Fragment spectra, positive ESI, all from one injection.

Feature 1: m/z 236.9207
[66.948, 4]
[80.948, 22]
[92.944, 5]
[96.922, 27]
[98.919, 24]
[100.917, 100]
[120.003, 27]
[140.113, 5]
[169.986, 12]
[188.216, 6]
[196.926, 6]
Reads as inorganic or metal-containing ion. (p = 0.80). It comes off at 15 s.

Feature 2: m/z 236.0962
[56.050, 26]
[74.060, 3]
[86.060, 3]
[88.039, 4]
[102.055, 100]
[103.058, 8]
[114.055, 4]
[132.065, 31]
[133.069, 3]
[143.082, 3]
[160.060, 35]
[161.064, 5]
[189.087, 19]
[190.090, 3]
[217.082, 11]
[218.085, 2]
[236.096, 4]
Tentatively Ethylenediaminetriacetic acid, O=C(O)CNCCN(CC(=O)O)CC(=O)O (C8H14N2O6, [M+H]+). Likely class: Carboxylic acids and derivatives. What was isolated is the M+1 isotope of that ion. (p = 0.63). It comes off at 28 s.

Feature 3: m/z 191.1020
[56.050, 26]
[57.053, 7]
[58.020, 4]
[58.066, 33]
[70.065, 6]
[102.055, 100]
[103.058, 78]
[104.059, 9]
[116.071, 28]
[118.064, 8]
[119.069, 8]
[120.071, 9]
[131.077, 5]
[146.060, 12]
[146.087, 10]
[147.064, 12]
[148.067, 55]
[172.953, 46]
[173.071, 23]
Tentative composition C7H15N2O4+. The call may need more than this one scan. It comes off at 52 s.

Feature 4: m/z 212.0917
[54.055, 5]
[76.039, 45] = C2H6NO2+
[81.070, 34] = C6H9+
[87.076, 8]
[90.055, 33] = C3H8NO2+
[109.065, 37] = C7H9O+
[114.066, 11]
[121.152, 7]
[127.075, 15] = C7H11O2+ loss of C3H3NO2
[137.060, 54] = C8H9O2+ loss of C2H5NO2
[145.098, 9]
[155.071, 15] = C8H11O3+ loss of C2H3NO
[166.088, 15]
[170.914, 8]
[181.137, 9]
[184.097, 10] = C9H14NO3+ loss of CO
[188.924, 100]
[193.930, 92]
[212.091, 34] = C10H14NO4+ precursor
Tentative composition C10H14NO4+. Likely class: Carboxylic acids and derivatives. (p = 0.69). It comes off at 74 s.

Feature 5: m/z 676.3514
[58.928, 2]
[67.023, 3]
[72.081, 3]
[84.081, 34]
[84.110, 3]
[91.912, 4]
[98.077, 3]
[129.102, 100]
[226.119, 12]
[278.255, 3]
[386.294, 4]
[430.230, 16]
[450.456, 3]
Unknown. It comes off at 132 s.

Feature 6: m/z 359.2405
[60.056, 10]
[70.065, 9] = C4H8N+
[86.097, 33] = C5H12N+
[114.067, 9] = C4H8N3O+
[157.134, 8] = C8H17N2O+
[158.092, 12] = C6H12N3O2+
[161.930, 6]
[175.119, 54] = C6H15N4O2+
[359.241, 100] = C15H31N6O4+ precursor
[M+H]+ of C15H30N6O4; a weak lead is alanylisoleucylarginine, CCC(C)C(NC(=O)C(C)N)C(=O)NC(CCCN=C(N)N)C(=O)O or something close to it. Likely class: Polypeptides. (p = 0.52). It comes off at 153 s.
Chance of each structure for C15H30N6O4 [M+H]+: alanylleucylarginine, CC(C)CC(NC(=O)C(C)N)C(=O)NC(CCCN=C(N)N)C(=O)O, p=0.07 | alanylisoleucylarginine, CCC(C)C(NC(=O)C(C)N)C(=O)NC(CCCN=C(N)N)C(=O)O, p=0.04 | something else, p=0.89

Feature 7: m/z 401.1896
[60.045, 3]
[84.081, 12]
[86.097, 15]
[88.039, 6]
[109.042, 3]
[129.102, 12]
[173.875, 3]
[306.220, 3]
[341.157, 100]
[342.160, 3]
Tentative formulas, best first: C22H29N2O3S+, score 0.28. It comes off at 157 s.

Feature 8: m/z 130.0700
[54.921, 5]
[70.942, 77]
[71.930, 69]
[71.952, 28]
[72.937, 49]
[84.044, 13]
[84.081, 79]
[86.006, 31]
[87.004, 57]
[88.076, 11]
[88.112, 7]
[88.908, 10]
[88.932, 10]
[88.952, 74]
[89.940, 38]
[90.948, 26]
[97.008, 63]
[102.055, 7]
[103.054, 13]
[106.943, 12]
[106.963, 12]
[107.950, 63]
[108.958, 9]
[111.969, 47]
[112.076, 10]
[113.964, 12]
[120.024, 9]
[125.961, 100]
No confident match or formula. It comes off at 158 s.

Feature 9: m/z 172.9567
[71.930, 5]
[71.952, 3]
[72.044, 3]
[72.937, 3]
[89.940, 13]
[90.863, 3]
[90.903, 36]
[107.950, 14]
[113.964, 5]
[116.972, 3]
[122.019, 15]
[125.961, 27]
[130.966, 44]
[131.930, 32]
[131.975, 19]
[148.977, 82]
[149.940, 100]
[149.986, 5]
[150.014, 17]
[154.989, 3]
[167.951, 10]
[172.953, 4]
Reads as inorganic or metal-containing ion. (p = 0.80). It comes off at 183 s.

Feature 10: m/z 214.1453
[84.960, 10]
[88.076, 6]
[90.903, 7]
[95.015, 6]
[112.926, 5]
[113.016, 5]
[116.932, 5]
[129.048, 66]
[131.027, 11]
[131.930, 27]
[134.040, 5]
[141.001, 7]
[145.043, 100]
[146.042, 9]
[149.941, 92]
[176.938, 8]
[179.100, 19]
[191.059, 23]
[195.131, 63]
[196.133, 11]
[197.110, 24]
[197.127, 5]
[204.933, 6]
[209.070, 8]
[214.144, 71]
Tentative composition C11H20NO3+. Much of the strong signal is not assigned to this ion. It comes off at 217 s.

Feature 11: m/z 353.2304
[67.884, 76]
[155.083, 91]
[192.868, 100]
Tentative composition C20H33O5+. A better scan would help confirm this. It comes off at 256 s.

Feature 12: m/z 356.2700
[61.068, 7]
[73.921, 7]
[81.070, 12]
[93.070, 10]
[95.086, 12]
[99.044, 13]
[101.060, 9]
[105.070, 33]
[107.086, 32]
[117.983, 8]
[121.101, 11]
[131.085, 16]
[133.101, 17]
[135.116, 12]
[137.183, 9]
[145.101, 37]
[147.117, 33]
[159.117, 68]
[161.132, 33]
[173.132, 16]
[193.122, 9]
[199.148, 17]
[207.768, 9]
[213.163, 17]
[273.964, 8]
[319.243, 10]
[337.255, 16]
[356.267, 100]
Not annotated. It comes off at 279 s.

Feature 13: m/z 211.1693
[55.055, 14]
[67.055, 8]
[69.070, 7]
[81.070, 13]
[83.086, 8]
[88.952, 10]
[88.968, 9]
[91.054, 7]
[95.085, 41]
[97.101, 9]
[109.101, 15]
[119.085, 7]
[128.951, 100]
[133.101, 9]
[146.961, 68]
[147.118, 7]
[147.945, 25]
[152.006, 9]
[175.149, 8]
Tentative composition C13H23O2+. Much of the strong signal is not assigned to this ion. It comes off at 280 s.

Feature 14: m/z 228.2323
[57.070, 11] = C4H9+
[62.991, 2]
[88.076, 13] = C4H10NO+
[102.091, 5] = C5H12NO+
[121.833, 2]
[228.232, 100] = C14H30NO+ precursor
[M+H]+ of C14H29NO; a weak lead is Tetradecanamide, CCCCCCCCCCCCCC(N)=O or something close to it. (p = 0.58). It comes off at 408 s.
Chance of each structure for C14H29NO [M+H]+: Tetradecanamide, CCCCCCCCCCCCCC(N)=O, p=0.58 | NN-Dimethyllauramide, CCCCCCCCCCCC(=O)N(C)C, p=0.04 | something else, p=0.38

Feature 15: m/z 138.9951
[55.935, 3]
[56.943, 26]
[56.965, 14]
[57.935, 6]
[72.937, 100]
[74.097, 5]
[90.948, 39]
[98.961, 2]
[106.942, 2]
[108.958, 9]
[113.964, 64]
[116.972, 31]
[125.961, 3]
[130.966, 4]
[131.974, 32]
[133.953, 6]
Reads as inorganic or metal-containing ion. (p = 0.80). It comes off at 432 s.

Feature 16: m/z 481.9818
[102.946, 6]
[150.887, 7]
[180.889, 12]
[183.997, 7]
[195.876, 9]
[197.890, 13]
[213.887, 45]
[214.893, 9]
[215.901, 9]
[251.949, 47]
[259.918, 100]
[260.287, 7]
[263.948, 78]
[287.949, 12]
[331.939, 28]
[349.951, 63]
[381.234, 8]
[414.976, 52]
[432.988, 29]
Reads as inorganic or metal-containing ion. (p = 0.80). It comes off at 501 s.

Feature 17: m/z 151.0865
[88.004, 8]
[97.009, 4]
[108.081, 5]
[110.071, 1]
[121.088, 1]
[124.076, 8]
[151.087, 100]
Tentative composition C8H11N2O+. It comes off at 569 s.

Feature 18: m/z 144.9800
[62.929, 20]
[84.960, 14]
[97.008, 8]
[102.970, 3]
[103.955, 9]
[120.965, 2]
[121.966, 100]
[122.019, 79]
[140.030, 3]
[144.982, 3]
Reads as inorganic or metal-containing ion. (p = 0.80). It comes off at 720 s.

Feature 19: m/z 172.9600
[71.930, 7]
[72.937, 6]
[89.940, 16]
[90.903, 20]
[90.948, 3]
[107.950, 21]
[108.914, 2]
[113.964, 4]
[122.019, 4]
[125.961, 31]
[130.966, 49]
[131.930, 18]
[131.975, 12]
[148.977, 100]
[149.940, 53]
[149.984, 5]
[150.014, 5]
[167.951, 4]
Reads as inorganic or metal-containing ion. (p = 0.80). It comes off at 723 s.

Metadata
Source: Rattus norvegicus
Mass spectrometer: Q Exactive
Preparation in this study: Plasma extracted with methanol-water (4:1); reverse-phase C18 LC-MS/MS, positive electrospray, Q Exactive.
Study design: Rat plasma metabolomics from a sleep study in Sprague-Dawley rats. Design crosses diet (prebiotic vs control chow), circadian disruption (CDR vs normal light-dark cycle) and social defeat (SD vs home cage control).
Treatment: prebiotic diet
Latitude and longitude as deposited: 40.10 N, 102.50 W
Extract: methanol-water (4:1)
Light cycle: normal light-dark
Strain: Sprague-Dawley
Time: day 60
Material: blood plasma
Method: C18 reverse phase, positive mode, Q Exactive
Title: ONR Primary - Rat - plasma
